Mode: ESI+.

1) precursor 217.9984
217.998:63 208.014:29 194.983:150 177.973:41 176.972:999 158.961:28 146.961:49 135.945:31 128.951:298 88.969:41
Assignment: Reads as inorganic or metal-containing ion. Retention time: 12.4 min.

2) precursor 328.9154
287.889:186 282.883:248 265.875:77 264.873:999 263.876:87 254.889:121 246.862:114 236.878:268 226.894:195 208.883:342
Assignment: Reads as inorganic or metal-containing ion. Retention time: 12.4 min.

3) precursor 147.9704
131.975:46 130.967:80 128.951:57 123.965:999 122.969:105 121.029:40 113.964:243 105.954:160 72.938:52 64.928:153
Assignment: Reads as inorganic or metal-containing ion. Retention time: 12.5 min.

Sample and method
Mass spectrometer: Q Exactive
Run details: run type: blank; method: polar-C18, positive PRM, Q Exactive Plus
Dataset: Massive UTEP BB Pos PRM 04192019
